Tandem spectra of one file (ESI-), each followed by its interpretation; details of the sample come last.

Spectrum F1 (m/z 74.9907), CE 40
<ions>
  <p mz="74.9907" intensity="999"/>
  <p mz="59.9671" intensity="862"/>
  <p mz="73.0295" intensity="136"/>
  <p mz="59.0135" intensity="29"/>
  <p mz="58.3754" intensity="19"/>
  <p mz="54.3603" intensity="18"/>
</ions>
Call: C2H3OS-; most likely C2H4OS as [M-H]-. No structure assigned. (p = 0.88) The spectrum may be mixed. tR 4.3 min.
Candidates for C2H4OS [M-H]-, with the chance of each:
Thioacetic acid, CC(=O)S: 0.43
something else: 0.57

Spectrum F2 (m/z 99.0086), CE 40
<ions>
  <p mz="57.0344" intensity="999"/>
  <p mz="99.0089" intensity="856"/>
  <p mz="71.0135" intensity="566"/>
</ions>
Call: C4H3O3-; most likely C4H4O3 as [M-H]-. No structure assigned. The spectrum may be mixed. tR 4.3 min.

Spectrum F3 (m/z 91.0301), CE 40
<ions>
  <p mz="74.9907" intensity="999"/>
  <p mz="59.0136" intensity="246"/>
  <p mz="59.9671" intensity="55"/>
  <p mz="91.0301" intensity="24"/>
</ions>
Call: Ion formula C5H3N2-; adduct and structure open. Another ion of the same compound would help confirm this. Much of the strong signal is not assigned to this ion. The spectrum may be mixed. tR 4.4 min.

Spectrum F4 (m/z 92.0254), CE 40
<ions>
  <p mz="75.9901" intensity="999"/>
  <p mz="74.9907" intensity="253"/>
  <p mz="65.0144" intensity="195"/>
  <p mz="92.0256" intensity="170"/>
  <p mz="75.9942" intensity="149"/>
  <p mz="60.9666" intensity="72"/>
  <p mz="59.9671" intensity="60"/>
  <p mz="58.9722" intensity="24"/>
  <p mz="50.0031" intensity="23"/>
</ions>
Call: Tentative composition C4H2N3-. This spectrum alone may not be enough to confirm it. Much of the strong signal is not assigned to this ion. The spectrum may be mixed. tR 4.2 min.

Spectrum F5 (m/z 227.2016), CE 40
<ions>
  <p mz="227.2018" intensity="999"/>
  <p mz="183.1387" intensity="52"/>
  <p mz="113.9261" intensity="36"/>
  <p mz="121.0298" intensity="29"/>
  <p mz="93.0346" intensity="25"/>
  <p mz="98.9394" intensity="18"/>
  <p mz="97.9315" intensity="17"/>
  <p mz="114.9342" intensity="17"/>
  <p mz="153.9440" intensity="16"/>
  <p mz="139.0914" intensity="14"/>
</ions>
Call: C14H27O2-; most likely C14H28O2 as [M-H]-. No structure assigned. tR 4.2 min.

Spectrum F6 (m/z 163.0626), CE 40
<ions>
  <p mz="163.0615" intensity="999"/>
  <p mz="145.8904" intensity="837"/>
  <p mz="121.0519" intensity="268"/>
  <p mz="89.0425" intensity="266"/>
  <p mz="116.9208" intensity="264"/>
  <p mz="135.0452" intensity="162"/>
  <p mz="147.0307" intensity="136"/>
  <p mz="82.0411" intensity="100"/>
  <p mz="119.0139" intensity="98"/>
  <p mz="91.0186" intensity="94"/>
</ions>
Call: Tentative composition C7H7N4O-. This spectrum alone may not be enough to confirm it. The spectrum may be mixed. tR 4.4 min.

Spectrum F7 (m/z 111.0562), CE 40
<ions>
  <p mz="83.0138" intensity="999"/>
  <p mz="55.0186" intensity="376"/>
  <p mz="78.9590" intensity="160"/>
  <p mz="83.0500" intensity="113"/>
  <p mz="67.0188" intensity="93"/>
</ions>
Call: No annotation. The spectrum may be mixed. tR 4.2 min.

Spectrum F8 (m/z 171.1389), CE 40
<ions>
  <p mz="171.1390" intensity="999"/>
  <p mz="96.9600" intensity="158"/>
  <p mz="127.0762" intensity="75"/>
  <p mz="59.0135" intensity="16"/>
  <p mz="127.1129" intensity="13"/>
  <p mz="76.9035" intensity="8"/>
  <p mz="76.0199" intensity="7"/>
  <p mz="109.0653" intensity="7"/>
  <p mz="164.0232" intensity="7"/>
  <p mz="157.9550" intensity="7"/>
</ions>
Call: C10H19O2-; most likely C10H20O2 as [M-H]-. No structure assigned. tR 4.1 min.

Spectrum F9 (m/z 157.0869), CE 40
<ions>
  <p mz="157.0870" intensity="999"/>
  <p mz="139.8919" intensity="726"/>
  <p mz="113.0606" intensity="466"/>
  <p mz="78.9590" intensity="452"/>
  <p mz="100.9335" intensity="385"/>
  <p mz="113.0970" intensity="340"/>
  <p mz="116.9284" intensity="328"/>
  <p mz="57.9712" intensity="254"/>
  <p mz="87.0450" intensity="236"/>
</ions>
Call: C8H13O3-; most likely C8H14O3 as [M-H]-. No structure assigned. The spectrum may be mixed. tR 4.1 min.

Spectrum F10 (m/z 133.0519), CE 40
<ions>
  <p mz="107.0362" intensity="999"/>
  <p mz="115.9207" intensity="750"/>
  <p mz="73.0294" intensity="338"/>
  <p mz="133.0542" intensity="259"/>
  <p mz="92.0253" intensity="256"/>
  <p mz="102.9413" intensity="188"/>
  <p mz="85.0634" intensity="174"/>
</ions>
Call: Not annotated. The spectrum may be mixed. tR 4.4 min.

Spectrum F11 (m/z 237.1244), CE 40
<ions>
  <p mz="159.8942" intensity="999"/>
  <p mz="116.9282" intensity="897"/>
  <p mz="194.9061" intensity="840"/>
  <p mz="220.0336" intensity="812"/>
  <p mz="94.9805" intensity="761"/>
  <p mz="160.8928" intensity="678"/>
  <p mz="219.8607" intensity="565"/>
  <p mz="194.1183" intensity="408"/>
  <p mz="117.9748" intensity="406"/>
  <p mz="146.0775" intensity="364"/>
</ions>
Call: C12H17N2O3-; most likely C12H18N2O3 as [M-H]-. No structure assigned. Much of the strong signal is not assigned to this ion. tR 4.3 min.

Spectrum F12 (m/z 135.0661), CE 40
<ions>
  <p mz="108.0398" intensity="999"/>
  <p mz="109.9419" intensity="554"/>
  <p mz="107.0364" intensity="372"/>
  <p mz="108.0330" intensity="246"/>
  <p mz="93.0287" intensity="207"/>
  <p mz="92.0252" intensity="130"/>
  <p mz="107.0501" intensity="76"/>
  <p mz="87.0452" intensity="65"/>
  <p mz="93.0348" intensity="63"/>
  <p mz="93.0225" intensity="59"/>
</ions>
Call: Ion formula C5H11O4-; adduct and structure open. This scan alone may not settle the call. The spectrum may be mixed. tR 4.2 min.

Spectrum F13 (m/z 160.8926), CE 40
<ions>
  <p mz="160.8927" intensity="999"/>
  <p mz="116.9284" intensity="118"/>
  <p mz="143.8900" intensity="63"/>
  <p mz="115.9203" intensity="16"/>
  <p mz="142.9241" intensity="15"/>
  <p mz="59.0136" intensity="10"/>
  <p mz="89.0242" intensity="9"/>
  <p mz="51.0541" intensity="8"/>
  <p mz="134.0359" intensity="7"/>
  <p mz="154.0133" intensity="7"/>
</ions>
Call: Unknown. tR 4.2 min.

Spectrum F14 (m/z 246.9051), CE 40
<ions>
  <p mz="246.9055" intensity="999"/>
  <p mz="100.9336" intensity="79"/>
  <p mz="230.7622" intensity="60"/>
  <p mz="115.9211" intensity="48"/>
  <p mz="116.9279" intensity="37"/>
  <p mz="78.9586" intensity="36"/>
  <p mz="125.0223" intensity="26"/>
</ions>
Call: Tentative composition C8Cl3N2O-. The selected precursor is its M+2 isotope peak. tR 4.3 min.

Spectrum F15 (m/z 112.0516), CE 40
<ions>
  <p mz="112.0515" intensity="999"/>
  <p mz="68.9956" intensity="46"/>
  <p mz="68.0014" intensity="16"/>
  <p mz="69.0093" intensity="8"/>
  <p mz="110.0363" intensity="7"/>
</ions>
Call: Ion formula C4H6N3O-; adduct and structure open. tR 4.4 min.

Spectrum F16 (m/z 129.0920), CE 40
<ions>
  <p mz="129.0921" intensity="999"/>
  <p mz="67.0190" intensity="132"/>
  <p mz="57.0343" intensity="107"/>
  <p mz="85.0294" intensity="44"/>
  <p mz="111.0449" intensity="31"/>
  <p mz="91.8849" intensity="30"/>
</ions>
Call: C7H13O2-; most likely C7H14O2 as [M-H]-. No structure assigned. (p = 0.86) The spectrum may be mixed. tR 4.3 min.
Peaks:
57.0343: C3H5O- loss of C4H8O
67.0190: C4H3O- loss of C3H10O
85.0294: C4H5O2- loss of C3H8
129.0921: C7H13O2- precursor

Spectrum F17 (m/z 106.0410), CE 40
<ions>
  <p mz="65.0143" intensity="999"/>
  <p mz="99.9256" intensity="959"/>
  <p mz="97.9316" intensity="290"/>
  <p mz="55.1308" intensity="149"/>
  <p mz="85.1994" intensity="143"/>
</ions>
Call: C5H4N3-; most likely C5H5N3 as [M-H]-. No structure assigned. Much of the strong signal is not assigned to this ion. tR 4.4 min.

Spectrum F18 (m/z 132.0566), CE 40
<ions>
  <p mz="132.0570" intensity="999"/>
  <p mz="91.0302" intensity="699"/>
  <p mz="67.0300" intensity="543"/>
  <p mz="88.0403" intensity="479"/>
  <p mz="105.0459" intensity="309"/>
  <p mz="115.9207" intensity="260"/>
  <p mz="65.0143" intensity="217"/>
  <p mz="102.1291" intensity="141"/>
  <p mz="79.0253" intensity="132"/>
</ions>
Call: C7H6N3-; most likely C7H7N3 as [M-H]-. No structure assigned. (p = 0.85). tR 4.4 min.
Candidates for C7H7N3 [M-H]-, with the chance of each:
3-(cyanomethyl)pentanedinitrile, N#CCC(CC#N)CC#N: 0.06
imidazo[1,2-a]pyridin-5-amine, Nc1cccc2nccn12: 0.04
1-(1H-pyrrol-2-yl)imidazole, c1c[nH]c(-n2ccnc2)c1: 0.04
something else: 0.86
Peaks:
65.0143: C3HN2- loss of C4H5N
67.0300: C3H3N2- loss of C4H3N
91.0302: C5H3N2- loss of C2H3N
105.0459: C6H5N2- loss of HCN
132.0570: C7H6N3- precursor

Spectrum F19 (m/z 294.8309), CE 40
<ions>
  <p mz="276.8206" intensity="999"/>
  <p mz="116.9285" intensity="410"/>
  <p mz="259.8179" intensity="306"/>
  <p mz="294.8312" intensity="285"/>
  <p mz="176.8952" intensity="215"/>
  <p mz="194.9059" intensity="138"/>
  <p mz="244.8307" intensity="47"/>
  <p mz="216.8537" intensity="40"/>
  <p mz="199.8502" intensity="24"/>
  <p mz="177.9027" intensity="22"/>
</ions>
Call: Reads as inorganic or metal-containing ion. (p = 0.80). tR 4.3 min.

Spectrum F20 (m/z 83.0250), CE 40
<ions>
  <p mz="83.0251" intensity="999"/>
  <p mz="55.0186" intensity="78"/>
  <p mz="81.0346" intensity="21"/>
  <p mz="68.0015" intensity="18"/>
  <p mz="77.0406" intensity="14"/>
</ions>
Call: C3H3N2O-; most likely C3H4N2O as [M-H]-. No structure assigned. tR 4.4 min.

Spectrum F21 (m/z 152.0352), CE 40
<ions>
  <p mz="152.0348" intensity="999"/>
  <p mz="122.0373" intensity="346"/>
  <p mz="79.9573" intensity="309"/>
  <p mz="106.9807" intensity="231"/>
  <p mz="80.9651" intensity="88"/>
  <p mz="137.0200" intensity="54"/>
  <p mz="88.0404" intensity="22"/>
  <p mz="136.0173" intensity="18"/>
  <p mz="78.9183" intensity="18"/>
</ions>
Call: C7H6NO3-; most likely C7H7NO3 as [M-H]-. No structure assigned. tR 4.2 min.

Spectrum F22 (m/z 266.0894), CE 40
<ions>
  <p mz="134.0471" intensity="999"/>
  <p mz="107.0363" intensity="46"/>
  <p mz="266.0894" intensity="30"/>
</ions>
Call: [M-H]- of C10H13N5O4; best candidate, uncertain: Adenosine, Nc1ncnc2c1ncn2C1OC(CO)C(O)C1O. (p = 0.52). tR 4.1 min.
Candidates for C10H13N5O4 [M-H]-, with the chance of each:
Adenosine, Nc1ncnc2c1ncn2C1OC(CO)C(O)C1O: 0.52
4-(6-aminopurin-9-yl)-2-(hydroxymethyl)oxolane-3,4-diol, Nc1ncnc2c1ncn2C1(O)COC(CO)C1O: 0.04
something else: 0.44
Peaks:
107.0363: C4H3N4-
134.0471: C5H4N5-
266.0894: C10H12N5O4- precursor

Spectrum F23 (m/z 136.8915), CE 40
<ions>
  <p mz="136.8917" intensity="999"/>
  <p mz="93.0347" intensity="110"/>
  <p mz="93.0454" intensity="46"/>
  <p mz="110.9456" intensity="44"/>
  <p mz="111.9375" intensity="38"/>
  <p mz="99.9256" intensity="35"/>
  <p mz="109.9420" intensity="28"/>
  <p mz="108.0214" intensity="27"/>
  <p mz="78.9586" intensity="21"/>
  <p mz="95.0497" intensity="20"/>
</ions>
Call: No confident match or formula. The spectrum may be mixed. tR 4.3 min.

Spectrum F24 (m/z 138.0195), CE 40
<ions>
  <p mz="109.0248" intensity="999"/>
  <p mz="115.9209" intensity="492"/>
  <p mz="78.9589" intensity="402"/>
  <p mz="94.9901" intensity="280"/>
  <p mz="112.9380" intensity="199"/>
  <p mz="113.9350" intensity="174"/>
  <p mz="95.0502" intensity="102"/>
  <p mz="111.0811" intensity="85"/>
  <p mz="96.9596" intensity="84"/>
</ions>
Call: Tentative composition C6H4NO3-. This spectrum alone may not be enough to confirm it. Much of the strong signal is not assigned to this ion. tR 4.3 min.

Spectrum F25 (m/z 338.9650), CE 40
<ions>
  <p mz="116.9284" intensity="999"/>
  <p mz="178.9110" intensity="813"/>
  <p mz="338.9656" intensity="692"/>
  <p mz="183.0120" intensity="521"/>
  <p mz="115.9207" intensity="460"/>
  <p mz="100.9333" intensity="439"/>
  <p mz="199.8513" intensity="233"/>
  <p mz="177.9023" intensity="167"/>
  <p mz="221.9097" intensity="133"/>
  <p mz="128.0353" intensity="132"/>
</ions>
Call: Reads as inorganic or metal-containing ion. (p = 0.80). tR 4.4 min.

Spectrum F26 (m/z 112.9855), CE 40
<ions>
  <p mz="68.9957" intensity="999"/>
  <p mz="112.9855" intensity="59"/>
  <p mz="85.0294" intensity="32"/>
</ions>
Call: Likely Trifluoroacetic acid, O=C(O)C(F)(F)F (C2HF3O2, [M-H]-). Likely class: Carboxylic acids and derivatives. (p = 0.82). tR 4.3 min.
Candidates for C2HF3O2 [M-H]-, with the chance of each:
Trifluoroacetic acid, O=C(O)C(F)(F)F: 0.82
something else: 0.18
Peaks:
68.9957: CF3- loss of CO2
112.9855: C2F3O2- precursor

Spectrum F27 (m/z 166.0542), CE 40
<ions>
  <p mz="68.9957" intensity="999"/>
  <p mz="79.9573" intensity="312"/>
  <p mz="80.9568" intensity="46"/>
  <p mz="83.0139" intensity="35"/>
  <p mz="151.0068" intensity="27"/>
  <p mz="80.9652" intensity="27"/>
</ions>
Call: Tentative composition C5H12NO3S-. This scan alone may not settle the call. Much of the strong signal is not assigned to this ion. tR 4.2 min.

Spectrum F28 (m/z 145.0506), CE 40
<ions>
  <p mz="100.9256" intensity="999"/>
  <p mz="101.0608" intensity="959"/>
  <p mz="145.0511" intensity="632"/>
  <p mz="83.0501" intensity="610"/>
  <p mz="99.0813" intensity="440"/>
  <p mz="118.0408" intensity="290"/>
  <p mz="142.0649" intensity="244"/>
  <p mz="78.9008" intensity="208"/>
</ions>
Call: Ion formula C6H9O4-; adduct and structure open. tR 4.3 min.

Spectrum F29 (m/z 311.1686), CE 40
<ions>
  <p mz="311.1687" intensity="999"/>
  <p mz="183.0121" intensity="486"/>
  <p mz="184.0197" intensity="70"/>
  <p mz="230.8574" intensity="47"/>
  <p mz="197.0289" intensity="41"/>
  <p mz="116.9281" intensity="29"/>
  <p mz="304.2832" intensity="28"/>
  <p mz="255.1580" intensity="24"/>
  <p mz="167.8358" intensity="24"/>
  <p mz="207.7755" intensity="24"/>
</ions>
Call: Tentative composition C17H27O3S-. This spectrum alone may not be enough to confirm it. (p = 0.84). tR 4.2 min.
Peaks:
183.0121: C8H7O3S-
184.0197: C8H8O3S-•
311.1687: C17H27O3S- precursor

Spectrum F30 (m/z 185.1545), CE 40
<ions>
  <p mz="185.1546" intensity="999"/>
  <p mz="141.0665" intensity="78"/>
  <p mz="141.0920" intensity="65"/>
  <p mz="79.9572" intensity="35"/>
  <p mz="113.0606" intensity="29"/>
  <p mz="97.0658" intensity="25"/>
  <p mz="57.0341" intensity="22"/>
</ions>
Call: C11H21O2-; most likely C11H22O2 as [M-H]-. No structure assigned. (p = 0.96). tR 4.2 min.
Peaks:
57.0341: C3H5O-
97.0658: C6H9O- loss of C5H12O
113.0606: C6H9O2- loss of C5H12
141.0920: C8H13O2- loss of C3H8
185.1546: C11H21O2- precursor

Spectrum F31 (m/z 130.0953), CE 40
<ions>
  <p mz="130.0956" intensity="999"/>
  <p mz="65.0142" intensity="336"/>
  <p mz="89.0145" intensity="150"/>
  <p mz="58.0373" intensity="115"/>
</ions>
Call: Tentative composition C7H13O2-. The selected precursor is its M+1 isotope peak. The spectrum may be mixed. tR 4.3 min.

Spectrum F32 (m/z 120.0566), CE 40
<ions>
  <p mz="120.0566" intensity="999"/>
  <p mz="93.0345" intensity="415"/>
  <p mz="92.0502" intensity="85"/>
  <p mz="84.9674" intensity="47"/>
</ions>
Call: C6H6N3-; most likely C6H7N3 as [M-H]-. No structure assigned. tR 4.2 min.

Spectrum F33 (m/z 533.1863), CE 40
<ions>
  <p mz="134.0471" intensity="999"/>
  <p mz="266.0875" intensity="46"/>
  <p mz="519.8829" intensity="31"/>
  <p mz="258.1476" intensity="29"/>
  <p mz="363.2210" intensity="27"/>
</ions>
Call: Likely Adenosine, Nc1ncnc2c1ncn2C1OC(CO)C(O)C1O or a close isomer (C10H13N5O4, [2M-H]-). Another ion of the same compound would help confirm this. (p = 0.73). tR 4.1 min.
Peaks:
134.0471: C5H4N5-
266.0875: C9H16NO8-

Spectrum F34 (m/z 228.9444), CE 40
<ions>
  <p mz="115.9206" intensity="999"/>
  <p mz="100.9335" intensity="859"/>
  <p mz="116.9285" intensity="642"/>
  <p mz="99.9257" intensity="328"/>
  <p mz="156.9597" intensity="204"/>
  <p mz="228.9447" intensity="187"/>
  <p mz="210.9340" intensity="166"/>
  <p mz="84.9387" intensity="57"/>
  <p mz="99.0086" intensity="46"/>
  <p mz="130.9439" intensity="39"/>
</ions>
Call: Reads as inorganic or metal-containing ion. (p = 0.80). tR 4.4 min.

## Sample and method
MS platform: Thermo Q Exactive HF-X Orbitrap
Run details: run type: pooled QC; method: data-dependent MS/MS, negative mode; material: Brain; chromatography: HILIC; SeQuant ZIC- pHILIC (150 x 2.1mm,5um)
Dataset: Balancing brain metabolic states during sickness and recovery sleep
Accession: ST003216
